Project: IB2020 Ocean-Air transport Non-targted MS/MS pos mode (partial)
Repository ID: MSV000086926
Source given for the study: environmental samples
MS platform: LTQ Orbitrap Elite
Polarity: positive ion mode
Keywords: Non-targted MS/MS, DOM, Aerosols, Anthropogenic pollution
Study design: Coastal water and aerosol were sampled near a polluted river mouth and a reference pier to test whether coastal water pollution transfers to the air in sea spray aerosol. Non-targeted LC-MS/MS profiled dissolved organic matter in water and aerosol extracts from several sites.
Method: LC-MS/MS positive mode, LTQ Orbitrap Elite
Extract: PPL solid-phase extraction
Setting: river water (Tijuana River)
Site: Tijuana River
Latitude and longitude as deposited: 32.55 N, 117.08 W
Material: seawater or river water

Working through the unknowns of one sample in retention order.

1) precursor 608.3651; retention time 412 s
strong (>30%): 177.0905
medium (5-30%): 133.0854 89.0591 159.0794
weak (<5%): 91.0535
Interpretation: Tentative composition C27H55NNaO12+. Another ion of the same compound would help confirm this.
Assigned peaks: 89.0591: C4H9O2+; 133.0854: C6H13O3+; 159.0794: C11H11O+; 177.0905: C11H13O2+

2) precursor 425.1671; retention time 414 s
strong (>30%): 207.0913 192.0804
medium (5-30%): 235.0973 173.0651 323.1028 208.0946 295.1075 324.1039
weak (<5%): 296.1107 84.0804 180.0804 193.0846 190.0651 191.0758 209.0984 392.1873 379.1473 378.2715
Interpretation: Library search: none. Ranked ion formulas (unconfirmed): C18H25N4O8+, score 0.24.

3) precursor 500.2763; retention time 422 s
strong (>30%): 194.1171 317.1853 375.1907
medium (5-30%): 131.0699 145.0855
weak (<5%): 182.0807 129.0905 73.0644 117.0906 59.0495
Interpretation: Tentative composition C27H38N3O6+.
Assigned peaks: 131.0699: C6H11O3+; 145.0855: C7H13O3+; 182.0807: C9H12NO3+; 194.1171: C11H16NO2+; 317.1853: C18H25N2O3+; 375.1907: C20H27N2O5+

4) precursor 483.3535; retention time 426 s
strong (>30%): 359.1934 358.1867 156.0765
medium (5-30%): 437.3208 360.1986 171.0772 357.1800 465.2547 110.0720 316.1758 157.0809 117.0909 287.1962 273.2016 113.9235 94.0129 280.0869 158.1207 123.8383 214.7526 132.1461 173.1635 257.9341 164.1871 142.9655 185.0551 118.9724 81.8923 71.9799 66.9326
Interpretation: Tentative composition C24H51O9+. This scan alone may not settle the call.

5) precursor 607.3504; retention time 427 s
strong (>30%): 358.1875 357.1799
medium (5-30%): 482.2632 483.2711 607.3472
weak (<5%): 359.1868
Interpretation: Tentative composition C34H47N4O6+.
Possible structures for C34H46N4O6 [M+H]+ (probability): CCC1=C(C)C(Cc2[nH]c(C=C3N=C(CC4NC(=O)C(C)C4CC)C(C)=C3CCC(=O)O)c(CCC(=O)OC)c2C)NC1=O (in silico): 14%; CCC1=C(C)C(Cc2[nH]c(C=C3N=C(CC4NC(=O)C(C)C4CC)C(C)=C3CCC(=O)OC)c(CCC(=O)O)c2C)NC1=O (in silico): 3%; something else: 83%
Assigned peaks: 357.1799: C20H25N2O4+; 358.1875: C20H26N2O4+•; 482.2632: C27H36N3O5+; 483.2711: C29H39O6+; 607.3472: precursor

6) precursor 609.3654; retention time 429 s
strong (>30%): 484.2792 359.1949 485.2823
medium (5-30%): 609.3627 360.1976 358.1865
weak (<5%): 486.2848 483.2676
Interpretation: Tentative composition C34H49N4O6+.
Assigned peaks: 359.1949: C20H27N2O4+; 484.2792: C27H38N3O5+; 609.3627: precursor

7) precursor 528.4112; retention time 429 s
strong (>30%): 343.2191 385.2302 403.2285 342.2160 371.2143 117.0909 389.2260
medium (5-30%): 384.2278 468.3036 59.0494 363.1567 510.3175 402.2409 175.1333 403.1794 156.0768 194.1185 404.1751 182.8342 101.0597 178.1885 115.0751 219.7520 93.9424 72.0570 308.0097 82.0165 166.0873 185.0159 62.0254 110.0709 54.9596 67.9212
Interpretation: Ion formula C26H58NO9+; adduct and structure open. This scan alone may not settle the call.

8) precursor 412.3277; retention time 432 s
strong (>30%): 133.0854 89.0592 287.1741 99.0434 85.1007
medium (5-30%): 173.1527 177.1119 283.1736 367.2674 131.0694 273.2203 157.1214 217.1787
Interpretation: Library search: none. Formula: undetermined. Neutral losses: C2H7N to 367.2674. Low-mass fragments fit 133.0854 C6H13O3+, 99.0434 C5H7O2+, 89.0592 C4H9O2+, 85.1007 C6H13+.

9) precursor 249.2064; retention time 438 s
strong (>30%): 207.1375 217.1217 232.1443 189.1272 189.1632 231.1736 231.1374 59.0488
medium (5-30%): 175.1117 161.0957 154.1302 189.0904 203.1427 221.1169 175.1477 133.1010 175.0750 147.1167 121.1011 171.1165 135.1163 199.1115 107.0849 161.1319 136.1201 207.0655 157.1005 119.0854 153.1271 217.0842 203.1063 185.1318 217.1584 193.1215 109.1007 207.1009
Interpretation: Tentative composition C13H29O4+. The call may need more than this one scan.

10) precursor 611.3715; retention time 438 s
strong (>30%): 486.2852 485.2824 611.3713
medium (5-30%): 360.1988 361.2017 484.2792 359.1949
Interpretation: Tentative composition C35H56KO6+. Another ion of the same compound would help confirm this. Much of the strong signal is not assigned to this ion.

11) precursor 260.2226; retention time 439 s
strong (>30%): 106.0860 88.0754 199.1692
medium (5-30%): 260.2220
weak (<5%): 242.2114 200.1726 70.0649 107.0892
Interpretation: Likely N,N-bis(2-hydroxyethyl)decanamide, CCCCCCCCCC(=O)N(CCO)CCO (C14H29NO3, [M+H]+).
Possible structures for C14H29NO3 [M+H]+ (probability): N,N-bis(2-hydroxyethyl)decanamide, CCCCCCCCCC(=O)N(CCO)CCO: 77%; something else: 23%
Assigned peaks: 88.0754: C4H10NO+; 106.0860: C4H12NO2+ (*N(CCO)CCO); 199.1692: C12H23O2+ (C2H7NO lost); 242.2114: C14H28NO2+ (H2O lost); 260.2220: precursor

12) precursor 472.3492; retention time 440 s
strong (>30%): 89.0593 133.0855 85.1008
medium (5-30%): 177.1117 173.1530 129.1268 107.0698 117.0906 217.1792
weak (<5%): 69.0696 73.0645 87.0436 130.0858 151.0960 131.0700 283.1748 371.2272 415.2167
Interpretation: [M+NH4]+ of C22H46O9; best candidate, uncertain: CCCCCCOCCOCCOCCOCCOCCOCCOCCOCCO.
Possible structures for C22H46O9 [M+NH4]+ (probability): CCCCCCOCCOCCOCCOCCOCCOCCOCCOCCO: 59%; CCC(C)CCOCCOCCOCCOCCOCCOCCOCCOCCO: 8%; something else: 33%
Assigned peaks: 69.0696: C5H9+; 73.0645: C4H9O+; 85.1008: C6H13+; 89.0593: C4H9O2+; 107.0698: C4H11O3+; 117.0906: C6H13O2+; 129.1268: C8H17O+; 133.0855: C6H13O3+; 173.1530: C10H21O2+; 177.1117: C8H17O4+; 217.1792: C12H25O3+

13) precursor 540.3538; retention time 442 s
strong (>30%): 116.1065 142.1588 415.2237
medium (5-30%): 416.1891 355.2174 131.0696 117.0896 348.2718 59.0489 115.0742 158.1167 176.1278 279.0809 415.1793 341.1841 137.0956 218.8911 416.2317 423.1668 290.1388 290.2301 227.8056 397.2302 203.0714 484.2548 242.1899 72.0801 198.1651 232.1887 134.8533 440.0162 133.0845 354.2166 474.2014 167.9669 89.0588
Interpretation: C29H50NO8+; most likely C29H49NO8 as [M+H]+. No structure assigned.
Possible structures for C29H49NO8 [M+H]+ (probability): Erythralosamine, CCC1OC(=O)C(C)C(O)C(C)C(OC2OC(C)CC(N(C)C)C2O)C2(C)CC(C)C3(OC1(C)C=C3C)O2: 38%; something else: 62%
Assigned peaks: 59.0489: C3H7O+; 72.0801: C4H10N+; 115.0742: C6H11O2+; 116.1065: C6H14NO+; 117.0896: C6H13O2+; 131.0696: C6H11O3+; 137.0956: C9H13O+; 142.1588: C9H20N+; 158.1167: C8H16NO2+; 176.1278: C8H18NO3+; 242.1899: C17H24N+; 290.1388: C16H20NO4+; 348.2718: C18H38NO5+

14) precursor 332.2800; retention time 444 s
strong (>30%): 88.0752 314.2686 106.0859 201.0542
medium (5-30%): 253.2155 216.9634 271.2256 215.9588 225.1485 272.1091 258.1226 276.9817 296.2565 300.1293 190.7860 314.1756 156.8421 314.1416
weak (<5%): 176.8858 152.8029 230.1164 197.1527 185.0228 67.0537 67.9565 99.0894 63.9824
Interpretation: C18H38NO4+; most likely C18H37NO4 as [M+H]+. No structure assigned.
Assigned peaks: 67.0537: C5H7+; 88.0752: C4H10NO+; 106.0859: C4H12NO2+; 253.2155: C16H29O2+ (C2H9NO2 lost); 271.2256: C16H31O3+ (C2H7NO lost); 296.2565: C18H34NO2+ (2 H2O lost); 314.2686: C18H36NO3+ (H2O lost)

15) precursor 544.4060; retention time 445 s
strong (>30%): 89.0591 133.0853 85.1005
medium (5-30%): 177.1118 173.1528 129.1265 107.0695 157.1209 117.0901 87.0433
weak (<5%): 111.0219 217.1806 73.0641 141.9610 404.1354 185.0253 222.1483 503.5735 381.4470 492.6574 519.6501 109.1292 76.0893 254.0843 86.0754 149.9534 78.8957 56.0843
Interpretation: [M+NH4]+ of C26H54O10; best candidate, uncertain: CCCCCCCCOCCOCCOCCOCCOCCOCCOCCOCCOCCO.
Possible structures for C26H54O10 [M+NH4]+ (probability): CCCCCCCCOCCOCCOCCOCCOCCOCCOCCOCCOCCO: 60%; CCCCC(CC)COCCOCCOCCOCCOCCOCCOCCOCCOCCO: 4%; something else: 36%
Assigned peaks: 73.0641: C4H9O+; 85.1005: C6H13+; 87.0433: C4H7O2+; 89.0591: C4H9O2+; 107.0695: C4H11O3+; 117.0901: C6H13O2+; 129.1265: C8H17O+; 133.0853: C6H13O3+; 157.1209: C9H17O2+; 173.1528: C10H21O2+; 177.1118: C8H17O4+

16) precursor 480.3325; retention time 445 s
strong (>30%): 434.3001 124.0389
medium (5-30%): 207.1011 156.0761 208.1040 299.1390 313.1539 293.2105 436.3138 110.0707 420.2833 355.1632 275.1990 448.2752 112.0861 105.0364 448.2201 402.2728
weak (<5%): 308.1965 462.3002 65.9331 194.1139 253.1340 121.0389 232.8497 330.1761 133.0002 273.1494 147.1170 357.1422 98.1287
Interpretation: Likely Ala-CA, CC(NC(=O)CCC(C)C1CCC2C3C(O)CC4CC(O)CCC4(C)C3CC(O)C12C)C(=O)O or a close isomer (C27H45NO6, [M+H]+). This scan alone may not settle the call.
Possible structures for C27H45NO6 [M+H]+ (probability): CC(CCC(=O)NCCC(=O)O)C1CCC2C3C(O)CC4CC(O)CCC4(C)C3CC(O)C12C: 19%; Cholylsarcosine, CC(CCC(=O)N(C)CC(=O)O)C1CCC2C3C(O)CC4CC(O)CCC4(C)C3CC(O)C12C: 9%; Ala-CA, CC(NC(=O)CCC(C)C1CCC2C3C(O)CC4CC(O)CCC4(C)C3CC(O)C12C)C(=O)O: 6%; something else: 66%
Assigned peaks: 124.0389: C6H6NO2+; 207.1011: C12H15O3+; 275.1990: C18H27O2+; 293.2105: C18H29O3+; 434.3001: C26H42O5+•
